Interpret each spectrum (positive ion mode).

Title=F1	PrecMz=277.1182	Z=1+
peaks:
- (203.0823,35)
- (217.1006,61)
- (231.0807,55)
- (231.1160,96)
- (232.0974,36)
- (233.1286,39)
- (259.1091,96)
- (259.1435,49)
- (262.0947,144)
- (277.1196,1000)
C14H17N2O4+; most likely C14H16N2O4 as [M+H]+. No structure assigned. Estimated probability 0.83. Eluted at 1.8 min.
Assigned peaks: 203.0823 C11H11N2O2+; 232.0974 C13H14NO3+; 233.1286 C13H17N2O2+; 259.1091 C14H15N2O3+; 262.0947 C13H14N2O4+•; 277.1196 C14H17N2O4+ precursor

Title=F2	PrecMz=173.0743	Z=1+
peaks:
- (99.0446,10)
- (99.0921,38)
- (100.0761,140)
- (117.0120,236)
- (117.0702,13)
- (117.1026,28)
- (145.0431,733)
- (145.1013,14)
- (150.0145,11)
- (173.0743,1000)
C7H13N2OS+; most likely C7H12N2OS as [M+H]+. No structure assigned. Estimated probability 0.88. Eluted at 1.7 min.
Possible structures for C7H12N2OS [M+H]+ (probability): 13% 3-ethyl-2-ethylimino-1,3-thiazolidin-4-one, CCN=C1SCC(=O)N1CC; 9% 1,3-diethyl-2-sulfanylideneimidazolidin-4-one, CCN1CC(=O)N(CC)C1=S; 78% something else
Assigned peaks: 99.0921 C5H11N2+; 100.0761 C5H10NO+; 117.0120 C3H5N2OS+; 145.0431 C5H9N2OS+; 173.0743 C7H13N2OS+ precursor

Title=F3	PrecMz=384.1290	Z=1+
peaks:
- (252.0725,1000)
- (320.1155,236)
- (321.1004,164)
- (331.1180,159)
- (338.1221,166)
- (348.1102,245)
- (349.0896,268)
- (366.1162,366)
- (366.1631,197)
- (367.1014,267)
Composition C17H22NO9+; not identified further. Eluted at 2.0 min.

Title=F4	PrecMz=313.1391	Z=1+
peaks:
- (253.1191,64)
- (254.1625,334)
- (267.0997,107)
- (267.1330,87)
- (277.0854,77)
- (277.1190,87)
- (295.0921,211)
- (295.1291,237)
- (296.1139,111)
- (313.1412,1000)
Tentative composition C14H21N2O6+. Estimated probability 0.61. Eluted at 1.1 min.
Assigned peaks: 253.1191 C12H17N2O4+; 277.1190 C14H17N2O4+; 295.1291 C14H19N2O5+; 296.1139 C14H18NO6+; 313.1412 C14H21N2O6+ precursor

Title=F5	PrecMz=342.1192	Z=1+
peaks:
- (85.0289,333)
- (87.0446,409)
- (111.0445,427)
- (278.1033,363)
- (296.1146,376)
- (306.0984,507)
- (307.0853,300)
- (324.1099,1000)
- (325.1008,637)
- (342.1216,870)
C15H20NO8+; most likely C15H19NO8 as [M+H]+. No structure assigned. Estimated probability 0.80. Eluted at 1.1 min.
Assigned peaks: 85.0289 C4H5O2+; 87.0446 C4H7O2+; 111.0445 C6H7O2+; 278.1033 C14H16NO5+; 296.1146 C14H18NO6+; 306.0984 C15H16NO6+; 342.1216 C15H20NO8+ precursor

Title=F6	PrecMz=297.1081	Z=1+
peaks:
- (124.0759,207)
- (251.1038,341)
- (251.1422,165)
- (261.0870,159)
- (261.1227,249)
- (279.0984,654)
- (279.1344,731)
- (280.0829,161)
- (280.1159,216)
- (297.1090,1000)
C13H17N2O6+; most likely C13H16N2O6 as [M+H]+. No structure assigned. Estimated probability 0.83. Eluted at 1.3 min.
Assigned peaks: 124.0759 C7H10NO+; 251.1038 C12H15N2O4+; 261.0870 C13H13N2O4+; 279.0984 C13H15N2O5+; 280.0829 C13H14NO6+; 297.1090 C13H17N2O6+ precursor

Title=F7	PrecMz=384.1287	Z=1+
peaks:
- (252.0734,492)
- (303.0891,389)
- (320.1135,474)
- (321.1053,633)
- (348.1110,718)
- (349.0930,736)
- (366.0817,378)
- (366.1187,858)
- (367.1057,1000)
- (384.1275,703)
Precursor loses H2O to 366.1187, H2O + NH3 to 349.0930, CH2O2 + H2O to 320.1135. Eluted at 1.2 min.

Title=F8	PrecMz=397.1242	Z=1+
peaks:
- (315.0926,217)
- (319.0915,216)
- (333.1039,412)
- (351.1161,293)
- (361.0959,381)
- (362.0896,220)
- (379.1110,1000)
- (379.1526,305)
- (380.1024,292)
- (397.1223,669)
Precursor loses H2O + NH3 to 362.0896. Eluted at 1.1 min.

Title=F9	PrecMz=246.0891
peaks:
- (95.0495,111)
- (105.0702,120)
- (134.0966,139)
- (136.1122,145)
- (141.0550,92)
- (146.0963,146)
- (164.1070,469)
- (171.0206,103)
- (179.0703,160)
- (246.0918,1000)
Precursor loses C2H8NO4P to 105.0702. By mass alone: 164.1070 C10H14NO+, 141.0550 C7H9O3+, 136.1122 C9H14N+, 134.0966 C9H12N+, 105.0702 C8H9+, 95.0495 C6H7O+. Eluted at 1.1 min.

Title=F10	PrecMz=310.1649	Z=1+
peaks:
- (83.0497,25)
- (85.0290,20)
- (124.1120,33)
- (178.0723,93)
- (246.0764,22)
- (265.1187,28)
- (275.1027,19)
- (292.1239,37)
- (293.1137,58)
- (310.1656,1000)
Tentative composition C16H24NO5+. Estimated probability 0.60. Eluted at 0.9 min.
Assigned peaks: 83.0497 C5H7O+; 85.0290 C4H5O2+; 124.1120 C8H14N+; 178.0723 C6H12NO5+; 310.1656 C16H24NO5+ precursor

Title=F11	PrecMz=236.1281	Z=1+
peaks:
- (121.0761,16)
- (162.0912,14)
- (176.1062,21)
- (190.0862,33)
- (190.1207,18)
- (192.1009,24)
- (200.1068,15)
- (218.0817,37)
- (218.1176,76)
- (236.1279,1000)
Composition C13H18NO3+; not identified further. A better scan would help confirm this. Estimated probability 0.97. Eluted at 1.1 min.
Assigned peaks: 162.0912 C10H12NO+; 190.0862 C11H12NO2+; 200.1068 C13H14NO+; 218.1176 C13H16NO2+; 236.1279 C13H18NO3+ precursor

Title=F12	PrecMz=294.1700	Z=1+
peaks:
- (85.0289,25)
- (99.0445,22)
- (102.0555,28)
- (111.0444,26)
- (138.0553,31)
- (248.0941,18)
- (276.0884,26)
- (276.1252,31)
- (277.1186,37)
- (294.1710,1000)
Tentative composition C16H24NO4+. Estimated probability 0.73. Eluted at 0.9 min.
Assigned peaks: 85.0289 C4H5O2+; 99.0445 C5H7O2+; 102.0555 C4H8NO2+; 111.0444 C6H7O2+; 138.0553 C7H8NO2+; 294.1710 C16H24NO4+ precursor

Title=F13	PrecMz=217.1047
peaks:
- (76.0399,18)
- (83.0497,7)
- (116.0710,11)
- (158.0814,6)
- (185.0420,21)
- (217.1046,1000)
Reads as inorganic or metal-containing ion. A better scan would help confirm this. Estimated probability 0.78. Eluted at 0.8 min.

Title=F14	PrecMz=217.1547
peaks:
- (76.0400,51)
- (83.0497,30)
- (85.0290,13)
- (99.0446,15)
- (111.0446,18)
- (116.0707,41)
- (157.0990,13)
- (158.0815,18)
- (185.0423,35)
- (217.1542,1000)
Tentative composition C10H21N2O3+. This spectrum alone may not be enough to confirm it. Estimated probability 0.77. Eluted at 0.9 min.
Assigned peaks: 76.0400 C2H6NO2+; 83.0497 C5H7O+; 85.0290 C4H5O2+; 99.0446 C5H7O2+; 111.0446 C6H7O2+; 116.0707 C5H10NO2+; 158.0815 C7H12NO3+; 217.1542 C10H21N2O3+ precursor

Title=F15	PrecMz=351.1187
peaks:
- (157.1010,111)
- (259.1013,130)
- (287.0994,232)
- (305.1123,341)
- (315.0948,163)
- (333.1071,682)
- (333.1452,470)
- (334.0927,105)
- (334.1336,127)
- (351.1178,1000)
Tentative composition C16H19N2O7+. Another ion of the same compound would help confirm this. Eluted at 1.8 min.

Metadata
Source given for the study: environmental samples
MS platform: Q Exactive
Preparation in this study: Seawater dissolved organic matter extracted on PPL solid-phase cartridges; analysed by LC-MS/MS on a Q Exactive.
Extract: PPL solid phase extraction
Setting: coastal survey (MBHUI)
Material: seawater dissolved organic matter (PPL extract)
Dataset: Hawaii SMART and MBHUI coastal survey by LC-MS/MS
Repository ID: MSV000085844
